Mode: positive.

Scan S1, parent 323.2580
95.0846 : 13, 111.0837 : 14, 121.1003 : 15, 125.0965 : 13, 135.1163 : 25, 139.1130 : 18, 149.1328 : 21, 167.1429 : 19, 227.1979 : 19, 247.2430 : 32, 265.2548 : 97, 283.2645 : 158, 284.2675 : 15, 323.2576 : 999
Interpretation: Tentative composition C18H36NaO3+. It comes off at 379 s.
Annotated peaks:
  323.2576: C18H36NaO3+ precursor
  283.2645: C18H35O2+ (loss of HNaO)
  265.2548: C18H33O+ (loss of H3NaO2)
  247.2430: C18H31+ (loss of H5NaO3)
  167.1429: C11H19O+
  149.1328: C11H17+
  139.1130: C9H15O+
  135.1163: C10H15+
  125.0965: C8H13O+

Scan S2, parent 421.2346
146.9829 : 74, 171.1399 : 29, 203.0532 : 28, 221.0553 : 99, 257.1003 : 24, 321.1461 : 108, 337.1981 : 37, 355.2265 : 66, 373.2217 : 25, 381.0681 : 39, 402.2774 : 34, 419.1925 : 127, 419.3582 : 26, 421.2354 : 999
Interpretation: Tentative composition C18H39NaO7P+. It comes off at 357 s.

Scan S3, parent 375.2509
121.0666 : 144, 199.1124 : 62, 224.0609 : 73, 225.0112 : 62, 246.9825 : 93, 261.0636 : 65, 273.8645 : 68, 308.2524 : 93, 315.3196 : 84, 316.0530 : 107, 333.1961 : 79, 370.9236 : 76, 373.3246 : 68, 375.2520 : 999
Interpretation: Tentative composition C21H36NaO4+. Another ion of the same compound would help confirm this. It comes off at 378 s.

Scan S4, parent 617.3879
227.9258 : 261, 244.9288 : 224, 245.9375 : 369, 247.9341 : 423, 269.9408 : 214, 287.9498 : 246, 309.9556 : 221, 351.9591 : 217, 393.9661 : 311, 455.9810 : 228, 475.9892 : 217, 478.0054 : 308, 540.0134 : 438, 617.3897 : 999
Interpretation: Tentative composition C30H58NaO11+. This spectrum alone may not be enough to confirm it. Much of the strong signal is not assigned to this ion. It comes off at 352 s.

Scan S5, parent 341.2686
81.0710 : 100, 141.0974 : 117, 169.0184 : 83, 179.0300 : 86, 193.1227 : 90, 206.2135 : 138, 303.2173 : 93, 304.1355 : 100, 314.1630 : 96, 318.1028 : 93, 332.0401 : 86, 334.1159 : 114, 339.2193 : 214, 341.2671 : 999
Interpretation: Tentative composition C20H37O4+. This scan alone may not settle the call. It comes off at 384 s.

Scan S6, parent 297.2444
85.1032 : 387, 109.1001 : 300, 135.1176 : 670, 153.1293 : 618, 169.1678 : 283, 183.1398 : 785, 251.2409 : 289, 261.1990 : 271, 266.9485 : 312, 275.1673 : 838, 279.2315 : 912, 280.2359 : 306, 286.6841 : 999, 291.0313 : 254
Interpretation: Tentative composition C18H33O3+. Much of the strong signal is not assigned to this ion. It comes off at 375 s.

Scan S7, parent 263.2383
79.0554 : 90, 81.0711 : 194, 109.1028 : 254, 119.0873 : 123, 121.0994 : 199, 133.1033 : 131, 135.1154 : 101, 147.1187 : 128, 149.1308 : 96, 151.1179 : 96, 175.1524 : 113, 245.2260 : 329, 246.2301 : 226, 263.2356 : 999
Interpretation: The ion is C18H31O+. This scan alone may not settle the call. It comes off at 358 s.

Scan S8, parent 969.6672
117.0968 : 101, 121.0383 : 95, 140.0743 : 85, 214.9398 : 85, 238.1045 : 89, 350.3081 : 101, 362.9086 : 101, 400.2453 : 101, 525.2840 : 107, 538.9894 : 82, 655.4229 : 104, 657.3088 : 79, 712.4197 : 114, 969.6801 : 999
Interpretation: Tentative composition C48H98NaO17+. Another ion of the same compound would help confirm this. It comes off at 385 s.

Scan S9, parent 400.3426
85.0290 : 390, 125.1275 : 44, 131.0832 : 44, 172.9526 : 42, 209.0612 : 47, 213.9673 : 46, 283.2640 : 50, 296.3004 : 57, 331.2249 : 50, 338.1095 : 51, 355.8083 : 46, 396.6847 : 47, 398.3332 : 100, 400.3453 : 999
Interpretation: The ion is C23H46NO4+. It comes off at 372 s.

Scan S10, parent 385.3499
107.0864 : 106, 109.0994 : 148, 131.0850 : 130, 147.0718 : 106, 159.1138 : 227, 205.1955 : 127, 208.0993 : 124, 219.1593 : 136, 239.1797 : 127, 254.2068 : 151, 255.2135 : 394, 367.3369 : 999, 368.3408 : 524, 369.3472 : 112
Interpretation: Tentative composition C27H45O+. It comes off at 371 s.

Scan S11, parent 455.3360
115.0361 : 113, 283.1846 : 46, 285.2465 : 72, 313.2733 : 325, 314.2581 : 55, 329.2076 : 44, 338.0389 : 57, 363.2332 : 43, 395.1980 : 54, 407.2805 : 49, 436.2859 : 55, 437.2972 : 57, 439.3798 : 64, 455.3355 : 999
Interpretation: Tentative composition C24H48NaO6+. This scan alone may not settle the call. It comes off at 386 s.

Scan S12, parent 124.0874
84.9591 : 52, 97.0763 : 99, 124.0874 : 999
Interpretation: Ion C6H10N3+, likely [M+H]+ of C6H9N3; structure open. This scan alone may not settle the call. It comes off at 373 s.
Annotated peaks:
  124.0874: C6H10N3+ precursor
  97.0763: C5H9N2+ (loss of HCN)
Candidates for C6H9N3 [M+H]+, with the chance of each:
  2-amino-4,6-dimethylpyrimidine, Cc1cc(C)nc(N)n1 (0.20)
  2-ethanimidoyl-3-iminobutanenitrile, CC(=N)C(C#N)C(C)=N (0.03)
  something else (0.77)

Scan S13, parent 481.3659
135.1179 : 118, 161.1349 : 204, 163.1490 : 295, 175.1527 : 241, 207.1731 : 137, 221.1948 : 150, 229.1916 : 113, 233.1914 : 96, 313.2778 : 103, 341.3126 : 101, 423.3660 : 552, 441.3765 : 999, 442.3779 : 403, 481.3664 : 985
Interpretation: Ion C30H50NaO3+, likely [M+Na]+ of C30H50O3; structure open. This scan alone may not settle the call. It comes off at 390 s.
Annotated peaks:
  481.3664: C30H50NaO3+ precursor
  441.3765: C30H49O2+ (loss of HNaO)
  423.3660: C30H47O+ (loss of H3NaO2)
  233.1914: C16H25O+
  207.1731: C12H24NaO+
  163.1490: C12H19+
  135.1179: C10H15+

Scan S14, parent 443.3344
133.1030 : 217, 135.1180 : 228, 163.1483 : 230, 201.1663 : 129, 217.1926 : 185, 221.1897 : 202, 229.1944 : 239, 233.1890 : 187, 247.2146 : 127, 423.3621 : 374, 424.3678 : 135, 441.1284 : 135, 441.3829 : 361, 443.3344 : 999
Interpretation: Tentative composition C23H48NaO6+. Another ion of the same compound would help confirm this. It comes off at 393 s.

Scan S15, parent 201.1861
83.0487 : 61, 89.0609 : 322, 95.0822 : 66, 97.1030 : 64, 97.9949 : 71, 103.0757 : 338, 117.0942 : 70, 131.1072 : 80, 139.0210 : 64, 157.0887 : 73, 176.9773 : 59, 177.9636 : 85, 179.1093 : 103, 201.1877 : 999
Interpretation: Low-mass fragments fit 89.0609 C4H9O2+. It comes off at 367 s.

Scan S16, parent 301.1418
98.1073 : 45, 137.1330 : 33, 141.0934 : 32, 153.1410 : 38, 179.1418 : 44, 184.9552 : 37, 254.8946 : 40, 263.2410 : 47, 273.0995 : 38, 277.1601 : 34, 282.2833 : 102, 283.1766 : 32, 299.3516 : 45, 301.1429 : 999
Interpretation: Tentative composition C16H22NaO4+. This scan alone may not settle the call. It comes off at 365 s.

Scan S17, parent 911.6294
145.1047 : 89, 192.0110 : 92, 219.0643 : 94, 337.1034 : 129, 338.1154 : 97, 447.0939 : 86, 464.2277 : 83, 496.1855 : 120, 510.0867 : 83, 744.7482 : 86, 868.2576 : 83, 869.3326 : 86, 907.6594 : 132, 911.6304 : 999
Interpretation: Tentative composition C45H92NaO16+. Another ion of the same compound would help confirm this. It comes off at 370 s.

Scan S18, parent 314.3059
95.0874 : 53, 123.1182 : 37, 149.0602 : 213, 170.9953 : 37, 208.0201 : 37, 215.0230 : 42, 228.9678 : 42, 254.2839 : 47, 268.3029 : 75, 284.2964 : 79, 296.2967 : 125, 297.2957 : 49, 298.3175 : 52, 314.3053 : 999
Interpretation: The ion is C19H40NO2+. It comes off at 354 s.

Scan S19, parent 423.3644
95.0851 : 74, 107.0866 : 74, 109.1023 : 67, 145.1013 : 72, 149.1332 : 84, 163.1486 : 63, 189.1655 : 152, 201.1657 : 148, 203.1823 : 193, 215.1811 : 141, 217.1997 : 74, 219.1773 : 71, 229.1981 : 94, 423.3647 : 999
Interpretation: Tentative composition C30H47O+. It comes off at 390 s.

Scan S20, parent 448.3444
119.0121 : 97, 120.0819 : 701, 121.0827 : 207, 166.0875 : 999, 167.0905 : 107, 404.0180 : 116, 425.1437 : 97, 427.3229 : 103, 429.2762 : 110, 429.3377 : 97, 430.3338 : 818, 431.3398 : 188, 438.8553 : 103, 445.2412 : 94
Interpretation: The ion is C27H46NO4+. This scan alone may not settle the call. It comes off at 387 s.
Annotated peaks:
  430.3338: C27H44NO3+ (loss of H2O)
  166.0875: C9H12NO2+
  120.0819: C8H10N+

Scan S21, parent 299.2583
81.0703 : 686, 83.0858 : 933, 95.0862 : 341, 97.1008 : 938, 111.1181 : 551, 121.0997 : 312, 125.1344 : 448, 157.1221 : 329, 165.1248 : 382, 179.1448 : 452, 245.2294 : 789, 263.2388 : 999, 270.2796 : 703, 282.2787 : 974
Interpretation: The ion is C18H35O3+. Much of the strong signal is not assigned to this ion. It comes off at 355 s.

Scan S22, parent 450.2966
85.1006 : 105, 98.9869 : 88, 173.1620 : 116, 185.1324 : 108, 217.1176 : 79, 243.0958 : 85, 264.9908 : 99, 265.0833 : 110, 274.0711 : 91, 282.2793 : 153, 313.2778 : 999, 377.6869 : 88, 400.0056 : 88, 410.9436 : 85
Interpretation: Tentative composition C22H45NO6P+. This scan alone may not settle the call. It comes off at 364 s.

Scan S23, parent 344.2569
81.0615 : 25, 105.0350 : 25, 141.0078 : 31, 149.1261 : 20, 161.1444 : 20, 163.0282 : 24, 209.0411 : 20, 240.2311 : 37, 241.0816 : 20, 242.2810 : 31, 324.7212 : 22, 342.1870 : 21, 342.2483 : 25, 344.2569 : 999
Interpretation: The ion is C20H35NNaO2+. Another ion of the same compound would help confirm this. It comes off at 359 s.

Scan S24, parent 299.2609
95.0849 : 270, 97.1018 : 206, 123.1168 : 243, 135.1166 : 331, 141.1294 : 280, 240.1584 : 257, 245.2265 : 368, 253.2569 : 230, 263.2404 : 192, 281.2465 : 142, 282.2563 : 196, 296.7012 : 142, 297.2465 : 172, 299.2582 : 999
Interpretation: Tentative composition C18H35O3+. This scan alone may not settle the call. It comes off at 390 s.

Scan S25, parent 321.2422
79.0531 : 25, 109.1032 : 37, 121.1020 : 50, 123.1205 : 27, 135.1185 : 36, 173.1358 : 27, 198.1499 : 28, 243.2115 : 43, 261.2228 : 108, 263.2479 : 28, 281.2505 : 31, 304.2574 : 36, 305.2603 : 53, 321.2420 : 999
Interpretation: The ion is C20H33O3+. It comes off at 359 s.

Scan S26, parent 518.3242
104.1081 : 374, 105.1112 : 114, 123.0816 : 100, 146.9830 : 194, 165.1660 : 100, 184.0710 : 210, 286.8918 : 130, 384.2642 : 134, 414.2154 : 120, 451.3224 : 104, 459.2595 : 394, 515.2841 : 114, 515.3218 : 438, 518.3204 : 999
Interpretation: The ion is C24H50NNaO7P+. This scan alone may not settle the call. It comes off at 370 s.

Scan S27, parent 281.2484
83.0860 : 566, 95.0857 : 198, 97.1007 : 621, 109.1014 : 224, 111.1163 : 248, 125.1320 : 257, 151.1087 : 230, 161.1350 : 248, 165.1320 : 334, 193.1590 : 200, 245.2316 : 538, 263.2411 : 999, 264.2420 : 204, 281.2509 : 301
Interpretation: The ion is C18H33O2+. This scan alone may not settle the call. It comes off at 356 s.

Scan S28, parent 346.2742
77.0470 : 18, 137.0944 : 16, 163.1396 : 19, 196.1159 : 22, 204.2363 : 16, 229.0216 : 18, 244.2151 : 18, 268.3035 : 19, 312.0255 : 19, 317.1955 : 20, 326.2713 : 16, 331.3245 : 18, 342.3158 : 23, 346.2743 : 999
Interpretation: Tentative composition C22H36NO2+. This scan alone may not settle the call. It comes off at 382 s.

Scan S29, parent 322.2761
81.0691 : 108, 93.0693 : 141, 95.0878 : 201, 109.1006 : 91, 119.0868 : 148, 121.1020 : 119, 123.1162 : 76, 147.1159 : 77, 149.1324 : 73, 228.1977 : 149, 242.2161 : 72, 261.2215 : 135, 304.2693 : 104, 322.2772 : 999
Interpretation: The ion is C20H36NO2+. It comes off at 360 s.

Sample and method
Organism or sample type: Homo sapiens
Mass spectrometer: impact
Study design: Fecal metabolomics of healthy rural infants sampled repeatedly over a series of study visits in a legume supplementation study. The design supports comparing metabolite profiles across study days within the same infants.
Preparation in this study: Dry fecal swabs extracted with ethanol-water (9:1), internal standards sulfamethizole and sulfachloropyridazine; C18 reverse-phase UHPLC, Bruker Maxis Impact HD, ESI positive LC-MS/MS.
Sample metadata: clinical group: healthy; time: day 2; method: C18 reverse phase, ESI positive, Maxis Impact HD; extract: ethanol-water (9:1); material: feces
Title: Malawi Legume Study
Tags: Stool, metabolomics
